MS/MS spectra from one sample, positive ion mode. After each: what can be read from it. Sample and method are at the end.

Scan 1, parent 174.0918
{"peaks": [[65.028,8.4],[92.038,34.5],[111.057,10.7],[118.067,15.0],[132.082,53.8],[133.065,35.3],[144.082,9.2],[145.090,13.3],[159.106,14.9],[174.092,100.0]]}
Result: Tentative composition C11H12NO+. The call may need more than this one scan. Estimated probability 0.72. Retention time: 6.5 min.
Assigned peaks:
- 174.092 = C11H12NO+ precursor
- 145.090 = C10H11N+•
- 144.082 = C10H10N+ loss of CH2O
- 133.065 = C9H9O+ loss of C2H3N
- 132.082 = C9H10N+ loss of C2H2O
- 118.067 = C8H8N+ loss of C3H4O

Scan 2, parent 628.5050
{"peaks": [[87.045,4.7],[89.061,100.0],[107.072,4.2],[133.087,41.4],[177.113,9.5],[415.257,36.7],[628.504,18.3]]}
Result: [M+NH4]+ of C32H66O10; a weak lead is CCCCCCCCCCCCCCOCCOCCOCCOCCOCCOCCOCCOCCOCCO or something close to it. Class: Organooxygen compounds. Estimated probability 0.65. Retention time: 6.5 min.
Assigned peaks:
- 628.504 = C32H70NO10+ precursor
- 415.257 = C18H39O10+
- 177.113 = C8H17O4+
- 133.087 = C6H13O3+
- 107.072 = C4H11O3+
- 89.061 = C4H9O2+
- 87.045 = C4H7O2+
Candidates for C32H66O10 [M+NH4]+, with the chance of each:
- CCCCCCCCCCCCCCOCCOCCOCCOCCOCCOCCOCCOCCOCCO (0.65)
- none of these (0.35)

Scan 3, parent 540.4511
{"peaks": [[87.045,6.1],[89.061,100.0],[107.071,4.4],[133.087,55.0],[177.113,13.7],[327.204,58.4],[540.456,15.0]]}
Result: [M+NH4]+ of C28H58O8; a weak lead is CCCCCCCCCCCCCCOCCOCCOCCOCCOCCOCCOCCO or something close to it. Class: Organooxygen compounds. Estimated probability 0.61. Retention time: 6.5 min.
Assigned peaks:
- 327.204 = C14H31O8+
- 107.071 = C4H11O3+
- 87.045 = C4H7O2+
Candidates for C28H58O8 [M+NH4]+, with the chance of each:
- CCCCCCCCCCCCCCOCCOCCOCCOCCOCCOCCOCCO (0.61)
- none of these (0.39)

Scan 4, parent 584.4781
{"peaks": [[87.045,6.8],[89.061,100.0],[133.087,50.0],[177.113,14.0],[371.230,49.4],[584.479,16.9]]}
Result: [M+NH4]+ of C30H62O9; a weak lead is CCCCCCCCCCCCCCOCCOCCOCCOCCOCCOCCOCCOCCO or something close to it. Class: Organooxygen compounds. Estimated probability 0.60. Retention time: 6.5 min.
Assigned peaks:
- 584.479 = C30H66NO9+ precursor
- 371.230 = C16H35O9+
- 177.113 = C8H17O4+
- 133.087 = C6H13O3+
- 89.061 = C4H9O2+
- 87.045 = C4H7O2+
Candidates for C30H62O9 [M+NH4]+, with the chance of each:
- CCCCCCCCCCCCCCOCCOCCOCCOCCOCCOCCOCCOCCO (0.60)
- none of these (0.40)

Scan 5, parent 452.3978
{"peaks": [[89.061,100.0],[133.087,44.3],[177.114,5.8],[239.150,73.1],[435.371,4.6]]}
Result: [M+NH4]+ of C24H50O6; probably CCCCCCCCCCCCCCOCCOCCOCCOCCOCCO or a near isomer. Class: Organooxygen compounds. Estimated probability 0.75. Retention time: 6.5 min.
Assigned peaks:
- 435.371 = C24H51O6+ loss of NH3
- 239.150 = C10H23O6+
Candidates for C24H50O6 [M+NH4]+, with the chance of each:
- CCCCCCCCCCCCCCOCCOCCOCCOCCOCCO (0.75)
- none of these (0.25)

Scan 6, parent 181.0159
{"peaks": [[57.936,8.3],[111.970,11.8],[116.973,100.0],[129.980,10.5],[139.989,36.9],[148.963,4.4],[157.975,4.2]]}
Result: Likely inorganic or metal-containing ion. Estimated probability 0.80. Retention time: 6.5 min.

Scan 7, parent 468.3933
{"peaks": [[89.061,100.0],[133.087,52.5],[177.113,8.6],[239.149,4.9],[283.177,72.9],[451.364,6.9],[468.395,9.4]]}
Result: C24H54NO7+; most likely C24H50O7 as [M+NH4]+. No structure assigned. Class: Organooxygen compounds. Estimated probability 0.77. Retention time: 6.5 min.
Assigned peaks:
- 468.395 = C24H54NO7+ precursor
- 451.364 = C24H51O7+ loss of NH3
- 283.177 = C12H27O7+
- 239.149 = C10H23O6+
Candidates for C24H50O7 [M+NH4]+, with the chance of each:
- Hexaethylene glycol monododecyl ether, CCCCCCCCCCCCOCCOCCOCCOCCOCCOCCO (0.14)
- CCCCCCCCCCC(C)OCCOCCOCCOCCOCCOCCO (in silico) (0.10)
- CC(C)CC(C)CC(CC(C)C)OCCOCCOCCOCCOCCOCCO (0.05)
- none of these (0.71)

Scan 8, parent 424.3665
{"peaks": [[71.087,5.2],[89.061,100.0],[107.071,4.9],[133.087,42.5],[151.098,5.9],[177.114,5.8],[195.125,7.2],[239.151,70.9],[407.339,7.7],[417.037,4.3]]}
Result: [M+NH4]+ of C22H46O6; probably Laureth-5, CCCCCCCCCCCCOCCOCCOCCOCCOCCO or a near isomer. Class: Organooxygen compounds. Estimated probability 0.77. Retention time: 6.5 min.
Assigned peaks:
- 407.339 = C22H47O6+ loss of NH3
- 239.151 = C10H23O6+
- 195.125 = C8H19O5+
- 151.098 = C6H15O4+
- 107.071 = C4H11O3+
- 71.087 = C5H11+
Candidates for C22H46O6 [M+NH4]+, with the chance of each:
- Laureth-5, CCCCCCCCCCCCOCCOCCOCCOCCOCCO (0.48)
- CCCCCCCCCCC(C)OCCOCCOCCOCCOCCO (0.17)
- CCCCCCCCCC(CC)OCCOCCOCCOCCOCCO (0.09)
- CCCCCCCC(CCCC)OCCOCCOCCOCCOCCO (0.04)
- none of these (0.22)

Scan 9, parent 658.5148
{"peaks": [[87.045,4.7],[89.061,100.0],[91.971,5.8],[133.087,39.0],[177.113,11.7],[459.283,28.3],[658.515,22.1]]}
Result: C33H72NO11+; most likely C33H68O11 as [M+NH4]+. No structure assigned. Class: Organooxygen compounds. Estimated probability 0.78. Retention time: 6.6 min.
Assigned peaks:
- 658.515 = C33H72NO11+ precursor
- 459.283 = C20H43O11+
- 177.113 = C8H17O4+
- 133.087 = C6H13O3+
- 89.061 = C4H9O2+
- 87.045 = C4H7O2+
Candidates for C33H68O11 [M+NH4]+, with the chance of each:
- C13-Alcohol-10-ethoxylate, CCCCCCCCCCCCCOCCOCCOCCOCCOCCOCCOCCOCCOCCOCCO (0.23)
- CCCCCCCCCCCC(C)OCCOCCOCCOCCOCCOCCOCCOCCOCCOCCO (0.20)
- CC(C)CCCCCCCCCCOCCOCCOCCOCCOCCOCCOCCOCCOCCOCCO (0.05)
- none of these (0.52)

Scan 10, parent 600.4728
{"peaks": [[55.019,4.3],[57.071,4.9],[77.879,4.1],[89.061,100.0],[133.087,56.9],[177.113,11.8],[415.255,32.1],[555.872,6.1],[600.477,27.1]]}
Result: [M+NH4]+ of C30H62O10; probably Polidocanol, CCCCCCCCCCCCOCCOCCOCCOCCOCCOCCOCCOCCOCCO or a near isomer. Class: Organooxygen compounds. Estimated probability 0.84. Retention time: 6.6 min.
Assigned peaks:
- 600.477 = C30H66NO10+ precursor
- 415.255 = C18H39O10+
- 177.113 = C8H17O4+
- 133.087 = C6H13O3+
- 89.061 = C4H9O2+
- 55.019 = C3H3O+
Candidates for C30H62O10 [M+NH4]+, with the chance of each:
- Polidocanol, CCCCCCCCCCCCOCCOCCOCCOCCOCCOCCOCCOCCOCCO (0.84)
- none of these (0.16)

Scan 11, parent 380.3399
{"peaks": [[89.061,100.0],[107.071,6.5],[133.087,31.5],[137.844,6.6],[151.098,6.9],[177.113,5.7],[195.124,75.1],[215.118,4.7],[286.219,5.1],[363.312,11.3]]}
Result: [M+NH4]+ of C20H42O5; a weak lead is 3,6,9,12-Tetraoxatetracosan-1-ol, CCCCCCCCCCCCOCCOCCOCCOCCO or something close to it. Class: Organooxygen compounds. Estimated probability 0.68. Retention time: 6.6 min.
Assigned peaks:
- 363.312 = C20H43O5+ loss of NH3
- 195.124 = C8H19O5+
- 151.098 = C6H15O4+
- 107.071 = C4H11O3+
Candidates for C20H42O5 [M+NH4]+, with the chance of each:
- 3,6,9,12-Tetraoxatetracosan-1-ol, CCCCCCCCCCCCOCCOCCOCCOCCO (0.68)
- 2-[2-[2-(2-dodecan-2-yloxyethoxy)ethoxy]ethoxy]ethanol, CCCCCCCCCCC(C)OCCOCCOCCOCCO (0.09)
- 2-[2-[2-(2-dodecan-3-yloxyethoxy)ethoxy]ethoxy]ethanol, CCCCCCCCCC(CC)OCCOCCOCCOCCO (0.06)
- none of these (0.17)

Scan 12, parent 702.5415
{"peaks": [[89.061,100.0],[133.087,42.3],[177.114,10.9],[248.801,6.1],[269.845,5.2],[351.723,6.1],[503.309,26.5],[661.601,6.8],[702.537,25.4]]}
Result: Tentative composition C35H76NO12+. Estimated probability 0.58. Retention time: 6.6 min.
Assigned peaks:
- 702.537 = C35H76NO12+ precursor
- 503.309 = C22H47O12+
- 177.114 = C8H17O4+
- 133.087 = C6H13O3+
- 89.061 = C4H9O2+
Candidates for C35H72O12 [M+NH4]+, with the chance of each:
- CCCCCCCCCCCCCOCCOCCOCCOCCOCCOCCOCCOCCOCCOCCOCCO (0.41)
- none of these (0.59)

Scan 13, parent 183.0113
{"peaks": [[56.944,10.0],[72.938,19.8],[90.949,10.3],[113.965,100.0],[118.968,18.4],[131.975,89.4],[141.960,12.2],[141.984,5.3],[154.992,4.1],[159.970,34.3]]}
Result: Likely inorganic or metal-containing ion. Estimated probability 0.80. Retention time: 6.6 min.

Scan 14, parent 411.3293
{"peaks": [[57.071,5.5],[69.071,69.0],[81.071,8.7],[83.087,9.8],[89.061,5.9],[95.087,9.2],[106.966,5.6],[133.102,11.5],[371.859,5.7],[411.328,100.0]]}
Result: Tentative composition C28H43O2+. A better scan would help confirm this. Estimated probability 0.82. Retention time: 6.6 min.
Assigned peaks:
- 411.328 = C28H43O2+ precursor
- 133.102 = C10H13+
- 95.087 = C7H11+
- 83.087 = C6H11+
- 81.071 = C6H9+
- 69.071 = C5H9+

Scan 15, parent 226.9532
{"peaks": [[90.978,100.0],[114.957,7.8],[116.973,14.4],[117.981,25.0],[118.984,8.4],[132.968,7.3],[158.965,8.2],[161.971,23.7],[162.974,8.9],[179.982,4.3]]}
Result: Likely inorganic or metal-containing ion. Estimated probability 0.80. Retention time: 6.6 min.

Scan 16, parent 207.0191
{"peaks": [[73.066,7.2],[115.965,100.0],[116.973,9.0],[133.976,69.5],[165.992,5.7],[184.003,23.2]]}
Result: Likely inorganic or metal-containing ion. Estimated probability 0.80. Retention time: 6.6 min.

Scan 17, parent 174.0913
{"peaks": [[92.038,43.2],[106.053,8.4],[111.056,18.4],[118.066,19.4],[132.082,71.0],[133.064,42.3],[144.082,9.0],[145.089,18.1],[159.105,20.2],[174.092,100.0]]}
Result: Losses from the precursor: CH2O to 144.082, C2H2O to 132.082. Small ions: 144.082 C10H10N+, 132.082 C9H10N+, 118.066 C8H8N+. No formula scored well. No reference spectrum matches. Retention time: 6.6 min.

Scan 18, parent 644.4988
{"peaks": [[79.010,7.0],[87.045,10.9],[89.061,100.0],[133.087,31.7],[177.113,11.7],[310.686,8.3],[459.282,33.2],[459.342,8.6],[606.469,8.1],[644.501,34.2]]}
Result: C32H70NO11+; most likely C32H66O11 as [M+NH4]+. No structure assigned. Class: Organooxygen compounds. Estimated probability 0.88. Retention time: 6.6 min.
Assigned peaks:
- 644.501 = C32H70NO11+ precursor
- 459.282 = C20H43O11+
- 177.113 = C8H17O4+
- 133.087 = C6H13O3+
- 89.061 = C4H9O2+
- 87.045 = C4H7O2+
Candidates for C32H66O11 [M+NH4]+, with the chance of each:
- CCCCCCCCCCCCOCCOCCOCCOCCOCCOCCOCCOCCOCCOCCO (0.37)
- CC(C)CC(C)CC(CC(C)C)OCCOCCOCCOCCOCCOCCOCCOCCOCCOCCO (0.06)
- CCCCCCCCCCC(C)OCCOCCOCCOCCOCCOCCOCCOCCOCCOCCO (in silico) (0.04)
- none of these (0.53)

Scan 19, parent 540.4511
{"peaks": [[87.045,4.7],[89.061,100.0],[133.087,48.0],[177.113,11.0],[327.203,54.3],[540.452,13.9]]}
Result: [M+NH4]+ of C28H58O8; a weak lead is CCCCCCCCCCCCCCOCCOCCOCCOCCOCCOCCOCCO or something close to it. Class: Organooxygen compounds. Estimated probability 0.61. Retention time: 6.6 min.
Assigned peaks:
- 540.452 = C28H62NO8+ precursor
- 327.203 = C14H31O8+
- 87.045 = C4H7O2+
Candidates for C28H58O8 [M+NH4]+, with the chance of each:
- CCCCCCCCCCCCCCOCCOCCOCCOCCOCCOCCOCCO (0.61)
- none of these (0.39)

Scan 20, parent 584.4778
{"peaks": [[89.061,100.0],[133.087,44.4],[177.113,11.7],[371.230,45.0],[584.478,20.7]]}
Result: [M+NH4]+ of C30H62O9; a weak lead is CCCCCCCCCCCCCCOCCOCCOCCOCCOCCOCCOCCOCCO or something close to it. Class: Organooxygen compounds. Estimated probability 0.60. Retention time: 6.6 min.
Assigned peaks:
- 584.478 = C30H66NO9+ precursor
- 371.230 = C16H35O9+
- 177.113 = C8H17O4+
- 133.087 = C6H13O3+
- 89.061 = C4H9O2+
Candidates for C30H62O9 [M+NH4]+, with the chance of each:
- CCCCCCCCCCCCCCOCCOCCOCCOCCOCCOCCOCCOCCO (0.60)
- none of these (0.40)

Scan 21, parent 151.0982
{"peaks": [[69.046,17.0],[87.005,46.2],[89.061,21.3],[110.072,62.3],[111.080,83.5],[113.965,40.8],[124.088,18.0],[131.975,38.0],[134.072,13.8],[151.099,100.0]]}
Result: Tentative composition C7H11N4+. Estimated probability 0.88. Retention time: 6.6 min.
Assigned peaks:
- 151.099 = C7H11N4+ precursor
- 134.072 = C7H8N3+ loss of NH3
- 124.088 = C6H10N3+ loss of HCN
- 110.072 = C5H8N3+ loss of C2H3N
- 69.046 = C3H5N2+ loss of C4H6N2

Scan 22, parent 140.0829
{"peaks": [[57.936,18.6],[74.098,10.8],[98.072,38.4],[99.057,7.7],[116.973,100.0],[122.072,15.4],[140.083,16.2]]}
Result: C6H10N3O+; most likely C6H9N3O as [M+H]+. No structure assigned. Some main peaks are unassigned, so the spectrum may be mixed. Retention time: 6.7 min.

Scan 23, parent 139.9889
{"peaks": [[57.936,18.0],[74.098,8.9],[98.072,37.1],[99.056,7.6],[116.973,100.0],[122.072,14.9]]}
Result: Likely nickel adduct ion: NiC4H6N2+. Estimated probability 0.60. Retention time: 6.7 min.

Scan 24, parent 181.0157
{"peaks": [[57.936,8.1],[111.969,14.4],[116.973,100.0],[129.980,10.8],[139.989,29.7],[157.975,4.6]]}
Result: Likely inorganic or metal-containing ion. Estimated probability 0.80. Retention time: 6.7 min.

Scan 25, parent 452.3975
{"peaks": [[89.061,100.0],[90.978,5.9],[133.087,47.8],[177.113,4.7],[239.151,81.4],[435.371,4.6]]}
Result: [M+NH4]+ of C24H50O6; probably CCCCCCCCCCCCCCOCCOCCOCCOCCOCCO or a near isomer. Class: Organooxygen compounds. Estimated probability 0.75. Retention time: 6.7 min.
Assigned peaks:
- 435.371 = C24H51O6+ loss of NH3
- 239.151 = C10H23O6+
Candidates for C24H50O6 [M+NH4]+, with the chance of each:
- CCCCCCCCCCCCCCOCCOCCOCCOCCOCCO (0.75)
- none of these (0.25)

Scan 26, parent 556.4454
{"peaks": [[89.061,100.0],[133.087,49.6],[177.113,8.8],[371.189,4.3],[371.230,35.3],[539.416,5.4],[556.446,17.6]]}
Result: [M+NH4]+ of C28H58O9; probably Octaethylene glycol monododecyl ether, CCCCCCCCCCCCOCCOCCOCCOCCOCCOCCOCCOCCO or a near isomer. Class: Organooxygen compounds. Estimated probability 0.74. Retention time: 6.7 min.
Assigned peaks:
- 556.446 = C28H62NO9+ precursor
- 539.416 = C28H59O9+ loss of NH3
- 371.230 = C16H35O9+
- 177.113 = C8H17O4+
- 133.087 = C6H13O3+
- 89.061 = C4H9O2+
Candidates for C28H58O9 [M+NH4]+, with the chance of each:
- Octaethylene glycol monododecyl ether, CCCCCCCCCCCCOCCOCCOCCOCCOCCOCCOCCOCCO (0.74)
- none of these (0.26)

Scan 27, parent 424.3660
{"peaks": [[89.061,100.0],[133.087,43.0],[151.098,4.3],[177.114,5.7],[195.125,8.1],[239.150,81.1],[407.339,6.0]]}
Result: [M+NH4]+ of C22H46O6; probably Laureth-5, CCCCCCCCCCCCOCCOCCOCCOCCOCCO or a near isomer. Class: Organooxygen compounds. Estimated probability 0.77. Retention time: 6.7 min.
Assigned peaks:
- 407.339 = C22H47O6+ loss of NH3
- 239.150 = C10H23O6+
- 195.125 = C8H19O5+
- 151.098 = C6H15O4+
Candidates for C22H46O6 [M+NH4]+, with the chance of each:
- Laureth-5, CCCCCCCCCCCCOCCOCCOCCOCCOCCO (0.49)
- CCCCCCCCCCC(C)OCCOCCOCCOCCOCCO (0.17)
- CCCCCCCCCC(CC)OCCOCCOCCOCCOCCO (0.09)
- CCCCCCCC(CCCC)OCCOCCOCCOCCOCCO (0.04)
- none of these (0.21)

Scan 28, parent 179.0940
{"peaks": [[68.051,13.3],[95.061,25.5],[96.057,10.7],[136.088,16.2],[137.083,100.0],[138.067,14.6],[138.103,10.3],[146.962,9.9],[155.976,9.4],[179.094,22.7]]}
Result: C8H11N4O+; most likely C8H10N4O as [M+H]+. No structure assigned. Estimated probability 0.87. Retention time: 6.7 min.
Assigned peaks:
- 179.094 = C8H11N4O+ precursor
- 138.067 = C6H8N3O+ loss of C2H3N
- 137.083 = C6H9N4+ loss of C2H2O
- 136.088 = C7H10N3+ loss of HNCO
- 95.061 = C5H7N2+ loss of C3H4N2O
- 68.051 = C4H6N+

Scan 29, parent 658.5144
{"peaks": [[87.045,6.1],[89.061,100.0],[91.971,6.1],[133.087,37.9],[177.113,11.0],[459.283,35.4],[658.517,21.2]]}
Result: C33H72NO11+; most likely C33H68O11 as [M+NH4]+. No structure assigned. Class: Organooxygen compounds. Estimated probability 0.78. Retention time: 6.7 min.
Assigned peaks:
- 658.517 = C33H72NO11+ precursor
- 459.283 = C20H43O11+
- 177.113 = C8H17O4+
- 133.087 = C6H13O3+
- 89.061 = C4H9O2+
- 87.045 = C4H7O2+
Candidates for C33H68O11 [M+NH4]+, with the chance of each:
- C13-Alcohol-10-ethoxylate, CCCCCCCCCCCCCOCCOCCOCCOCCOCCOCCOCCOCCOCCOCCO (0.23)
- CCCCCCCCCCCC(C)OCCOCCOCCOCCOCCOCCOCCOCCOCCOCCO (0.20)
- CC(C)CCCCCCCCCCOCCOCCOCCOCCOCCOCCOCCOCCOCCOCCO (0.05)
- none of these (0.52)

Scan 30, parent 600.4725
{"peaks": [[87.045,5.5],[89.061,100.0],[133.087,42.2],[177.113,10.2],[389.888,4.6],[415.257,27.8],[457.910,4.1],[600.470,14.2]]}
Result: [M+NH4]+ of C30H62O10; probably Polidocanol, CCCCCCCCCCCCOCCOCCOCCOCCOCCOCCOCCOCCOCCO or a near isomer. Class: Organooxygen compounds. Estimated probability 0.85. Retention time: 6.7 min.
Assigned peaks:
- 600.470 = C30H66NO10+ precursor
- 415.257 = C18H39O10+
- 177.113 = C8H17O4+
- 133.087 = C6H13O3+
- 89.061 = C4H9O2+
- 87.045 = C4H7O2+
Candidates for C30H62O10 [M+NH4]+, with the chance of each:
- Polidocanol, CCCCCCCCCCCCOCCOCCOCCOCCOCCOCCOCCOCCOCCO (0.85)
- none of these (0.15)

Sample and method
Source: Solanum tuberosum
MS platform: Orbitrap
Material: tuber skin (periderm)
Extract: methanol with 1% acetic acid
Keywords: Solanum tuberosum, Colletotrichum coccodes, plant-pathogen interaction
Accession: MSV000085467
